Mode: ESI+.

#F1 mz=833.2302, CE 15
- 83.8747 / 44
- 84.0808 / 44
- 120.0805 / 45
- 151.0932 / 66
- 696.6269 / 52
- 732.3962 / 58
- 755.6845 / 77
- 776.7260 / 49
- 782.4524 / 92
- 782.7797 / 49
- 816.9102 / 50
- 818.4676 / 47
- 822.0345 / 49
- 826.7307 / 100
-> No confident match or formula. The spectrum may be mixed. Retention time: 7.9 min.

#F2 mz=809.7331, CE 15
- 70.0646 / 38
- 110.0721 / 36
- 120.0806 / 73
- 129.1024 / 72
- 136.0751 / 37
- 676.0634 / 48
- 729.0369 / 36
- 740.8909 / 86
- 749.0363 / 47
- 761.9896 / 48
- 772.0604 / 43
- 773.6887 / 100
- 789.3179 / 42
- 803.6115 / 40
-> Not annotated. The spectrum may be mixed. Retention time: 8.0 min.

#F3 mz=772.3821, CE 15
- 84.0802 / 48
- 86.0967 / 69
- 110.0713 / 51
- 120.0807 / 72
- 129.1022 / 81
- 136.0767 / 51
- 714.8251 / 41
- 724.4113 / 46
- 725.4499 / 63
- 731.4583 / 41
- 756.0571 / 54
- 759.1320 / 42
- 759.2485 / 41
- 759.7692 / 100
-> Unassigned. The spectrum may be mixed. Retention time: 8.0 min.

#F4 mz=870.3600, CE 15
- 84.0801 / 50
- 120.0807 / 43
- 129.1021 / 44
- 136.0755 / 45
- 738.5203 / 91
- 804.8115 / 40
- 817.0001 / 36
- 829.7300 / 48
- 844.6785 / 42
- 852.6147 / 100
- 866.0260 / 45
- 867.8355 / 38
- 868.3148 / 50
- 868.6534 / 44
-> No annotation. The spectrum may be mixed. Retention time: 8.1 min.

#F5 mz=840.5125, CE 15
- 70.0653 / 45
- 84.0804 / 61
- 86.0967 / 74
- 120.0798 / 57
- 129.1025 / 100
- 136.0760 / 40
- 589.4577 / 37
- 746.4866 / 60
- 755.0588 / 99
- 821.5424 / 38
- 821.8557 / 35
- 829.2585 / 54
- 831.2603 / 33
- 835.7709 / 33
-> No confident match or formula. The spectrum may be mixed. Retention time: 8.2 min.

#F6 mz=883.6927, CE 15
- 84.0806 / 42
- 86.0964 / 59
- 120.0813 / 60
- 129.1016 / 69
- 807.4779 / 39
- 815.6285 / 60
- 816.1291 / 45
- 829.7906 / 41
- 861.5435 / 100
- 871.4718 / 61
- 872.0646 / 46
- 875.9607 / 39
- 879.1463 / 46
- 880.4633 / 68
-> Neutral losses: C5H8 to 815.6285. The spectrum may be mixed. Retention time: 8.2 min.

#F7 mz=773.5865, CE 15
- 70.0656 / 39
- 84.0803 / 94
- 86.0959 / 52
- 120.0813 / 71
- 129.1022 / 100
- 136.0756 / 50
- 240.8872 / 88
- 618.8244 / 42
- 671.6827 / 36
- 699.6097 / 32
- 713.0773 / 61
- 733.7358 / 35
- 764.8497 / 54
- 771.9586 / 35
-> No confident match or formula. The spectrum may be mixed. Retention time: 8.3 min.

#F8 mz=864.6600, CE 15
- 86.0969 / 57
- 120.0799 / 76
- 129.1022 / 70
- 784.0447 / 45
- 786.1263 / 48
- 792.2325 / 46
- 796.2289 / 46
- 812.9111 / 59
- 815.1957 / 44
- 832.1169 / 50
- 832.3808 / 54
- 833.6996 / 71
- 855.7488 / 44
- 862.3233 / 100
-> Not annotated. The spectrum may be mixed. Retention time: 8.3 min.

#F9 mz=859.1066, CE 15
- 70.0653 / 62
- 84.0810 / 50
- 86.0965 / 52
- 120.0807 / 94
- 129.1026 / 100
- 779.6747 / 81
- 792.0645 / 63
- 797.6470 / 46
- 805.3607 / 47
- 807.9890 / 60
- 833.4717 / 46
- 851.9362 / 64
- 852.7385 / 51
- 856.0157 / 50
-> Not annotated. The spectrum may be mixed. Retention time: 8.4 min.

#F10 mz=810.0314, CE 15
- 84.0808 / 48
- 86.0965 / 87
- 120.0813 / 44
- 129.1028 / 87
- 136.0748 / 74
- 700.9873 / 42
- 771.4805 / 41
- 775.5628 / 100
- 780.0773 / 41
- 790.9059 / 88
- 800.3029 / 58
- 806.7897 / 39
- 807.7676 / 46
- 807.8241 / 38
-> Unknown. The spectrum may be mixed. Retention time: 8.5 min.

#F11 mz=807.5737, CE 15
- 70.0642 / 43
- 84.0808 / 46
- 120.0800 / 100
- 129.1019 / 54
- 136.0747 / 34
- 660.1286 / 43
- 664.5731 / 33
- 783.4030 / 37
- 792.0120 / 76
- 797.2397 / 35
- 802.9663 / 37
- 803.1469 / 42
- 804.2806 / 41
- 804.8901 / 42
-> No annotation. The spectrum may be mixed. Retention time: 8.5 min.

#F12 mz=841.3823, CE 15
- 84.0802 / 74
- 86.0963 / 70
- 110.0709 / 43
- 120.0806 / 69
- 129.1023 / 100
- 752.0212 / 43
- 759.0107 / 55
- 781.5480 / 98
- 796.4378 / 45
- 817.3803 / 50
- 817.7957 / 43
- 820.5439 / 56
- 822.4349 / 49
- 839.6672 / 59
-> Not annotated. The spectrum may be mixed. Retention time: 8.5 min.

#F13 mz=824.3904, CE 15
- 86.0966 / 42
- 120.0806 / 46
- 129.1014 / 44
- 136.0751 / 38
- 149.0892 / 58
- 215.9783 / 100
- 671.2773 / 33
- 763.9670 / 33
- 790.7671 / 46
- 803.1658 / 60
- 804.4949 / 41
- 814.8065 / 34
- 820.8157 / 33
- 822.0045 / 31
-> No confident match or formula. The spectrum may be mixed. Retention time: 8.7 min.

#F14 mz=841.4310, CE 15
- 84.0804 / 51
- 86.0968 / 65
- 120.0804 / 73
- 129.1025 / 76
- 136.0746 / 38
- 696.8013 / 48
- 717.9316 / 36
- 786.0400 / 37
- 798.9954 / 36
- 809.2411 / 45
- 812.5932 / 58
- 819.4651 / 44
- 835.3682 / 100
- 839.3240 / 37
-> Unassigned. The spectrum may be mixed. Retention time: 8.7 min.

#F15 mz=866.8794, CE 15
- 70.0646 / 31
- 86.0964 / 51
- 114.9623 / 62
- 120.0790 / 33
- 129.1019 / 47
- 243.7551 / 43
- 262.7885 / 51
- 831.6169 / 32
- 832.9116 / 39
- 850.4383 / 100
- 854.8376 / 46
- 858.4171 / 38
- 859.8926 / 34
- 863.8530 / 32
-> No annotation. The spectrum may be mixed. Retention time: 8.8 min.

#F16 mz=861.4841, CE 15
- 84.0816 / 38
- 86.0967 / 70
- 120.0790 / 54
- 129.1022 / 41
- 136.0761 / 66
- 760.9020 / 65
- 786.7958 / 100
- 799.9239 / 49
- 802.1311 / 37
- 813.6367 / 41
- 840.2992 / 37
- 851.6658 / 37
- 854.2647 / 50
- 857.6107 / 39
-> Unknown. The spectrum may be mixed. Retention time: 8.8 min.

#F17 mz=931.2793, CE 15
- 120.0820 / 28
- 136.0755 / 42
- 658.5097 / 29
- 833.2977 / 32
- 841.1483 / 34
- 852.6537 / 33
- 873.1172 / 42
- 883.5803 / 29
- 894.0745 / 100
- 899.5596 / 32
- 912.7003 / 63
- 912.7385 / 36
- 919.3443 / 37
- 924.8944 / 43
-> Neutral losses: H3PO4 to 833.2977. The spectrum may be mixed. Retention time: 8.9 min.

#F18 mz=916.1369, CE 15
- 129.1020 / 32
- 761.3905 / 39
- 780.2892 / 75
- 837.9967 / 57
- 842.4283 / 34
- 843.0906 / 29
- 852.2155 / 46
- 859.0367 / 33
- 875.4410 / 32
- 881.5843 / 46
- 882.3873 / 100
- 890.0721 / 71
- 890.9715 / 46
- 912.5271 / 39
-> No confident match or formula. The spectrum may be mixed. Retention time: 9.0 min.

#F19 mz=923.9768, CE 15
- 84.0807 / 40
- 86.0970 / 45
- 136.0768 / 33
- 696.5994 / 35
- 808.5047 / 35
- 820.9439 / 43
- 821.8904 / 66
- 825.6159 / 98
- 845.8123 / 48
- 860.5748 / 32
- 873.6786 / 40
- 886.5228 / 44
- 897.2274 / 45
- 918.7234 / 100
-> Unassigned. The spectrum may be mixed. Retention time: 9.0 min.

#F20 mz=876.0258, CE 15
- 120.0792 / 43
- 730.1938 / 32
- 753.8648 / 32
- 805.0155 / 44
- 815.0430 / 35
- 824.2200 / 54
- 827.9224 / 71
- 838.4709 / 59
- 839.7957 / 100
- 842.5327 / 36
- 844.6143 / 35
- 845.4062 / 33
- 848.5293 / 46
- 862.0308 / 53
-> No annotation. The spectrum may be mixed. Retention time: 9.0 min.

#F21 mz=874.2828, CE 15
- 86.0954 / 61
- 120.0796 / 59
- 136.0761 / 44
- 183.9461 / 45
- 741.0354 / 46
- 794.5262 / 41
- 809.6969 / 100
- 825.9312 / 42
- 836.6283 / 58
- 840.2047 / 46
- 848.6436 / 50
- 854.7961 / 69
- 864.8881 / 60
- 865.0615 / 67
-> Unassigned. The spectrum may be mixed. Retention time: 9.1 min.

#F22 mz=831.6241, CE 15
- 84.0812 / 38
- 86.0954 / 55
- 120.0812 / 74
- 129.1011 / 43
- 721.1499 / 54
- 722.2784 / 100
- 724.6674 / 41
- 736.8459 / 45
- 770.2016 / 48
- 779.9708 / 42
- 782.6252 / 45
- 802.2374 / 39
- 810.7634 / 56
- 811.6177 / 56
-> Neutral losses: HF to 811.6177. The spectrum may be mixed. Retention time: 9.2 min.

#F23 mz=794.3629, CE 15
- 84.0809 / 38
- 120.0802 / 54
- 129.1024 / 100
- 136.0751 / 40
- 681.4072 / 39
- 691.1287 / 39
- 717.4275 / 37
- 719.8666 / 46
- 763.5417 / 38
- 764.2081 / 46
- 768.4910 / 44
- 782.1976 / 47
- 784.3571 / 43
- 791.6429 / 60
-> Unknown. The spectrum may be mixed. Retention time: 9.2 min.

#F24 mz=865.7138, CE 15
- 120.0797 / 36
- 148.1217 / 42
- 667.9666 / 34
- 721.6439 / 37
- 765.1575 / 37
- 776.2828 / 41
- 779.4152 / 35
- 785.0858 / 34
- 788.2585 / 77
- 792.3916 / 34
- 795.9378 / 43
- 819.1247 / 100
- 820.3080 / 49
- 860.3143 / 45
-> No annotation. The spectrum may be mixed. Retention time: 9.3 min.

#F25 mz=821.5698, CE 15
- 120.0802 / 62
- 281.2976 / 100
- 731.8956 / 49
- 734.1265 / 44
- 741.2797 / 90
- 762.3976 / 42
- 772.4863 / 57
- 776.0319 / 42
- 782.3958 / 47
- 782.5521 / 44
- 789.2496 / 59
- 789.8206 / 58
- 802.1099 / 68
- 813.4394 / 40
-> Not annotated. The spectrum may be mixed. Retention time: 9.4 min.

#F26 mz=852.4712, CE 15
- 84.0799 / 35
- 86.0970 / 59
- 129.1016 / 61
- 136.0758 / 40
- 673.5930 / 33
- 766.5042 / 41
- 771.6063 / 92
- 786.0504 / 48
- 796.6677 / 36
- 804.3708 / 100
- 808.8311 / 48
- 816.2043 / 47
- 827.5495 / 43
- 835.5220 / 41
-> Unknown. The spectrum may be mixed. Retention time: 9.4 min.

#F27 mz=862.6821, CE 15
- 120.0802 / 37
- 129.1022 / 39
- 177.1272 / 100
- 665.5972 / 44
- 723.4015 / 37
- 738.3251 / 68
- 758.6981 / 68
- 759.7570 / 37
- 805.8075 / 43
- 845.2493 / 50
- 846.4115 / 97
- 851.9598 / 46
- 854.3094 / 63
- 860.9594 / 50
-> Unknown. The spectrum may be mixed. Retention time: 9.4 min.

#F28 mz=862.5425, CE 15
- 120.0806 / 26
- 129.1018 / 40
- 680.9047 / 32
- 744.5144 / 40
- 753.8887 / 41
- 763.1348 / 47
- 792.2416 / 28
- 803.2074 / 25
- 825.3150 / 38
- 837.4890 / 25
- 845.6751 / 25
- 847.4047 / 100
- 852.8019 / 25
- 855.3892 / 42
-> No confident match or formula. The spectrum may be mixed. Retention time: 9.5 min.

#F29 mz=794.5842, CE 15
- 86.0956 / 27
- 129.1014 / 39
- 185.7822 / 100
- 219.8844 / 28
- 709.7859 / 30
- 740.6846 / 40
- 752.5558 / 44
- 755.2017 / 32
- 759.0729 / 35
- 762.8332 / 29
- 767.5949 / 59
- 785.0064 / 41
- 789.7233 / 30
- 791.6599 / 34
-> No confident match or formula. The spectrum may be mixed. Retention time: 9.6 min.

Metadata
MS platform: Waters SYNAPT G2-S
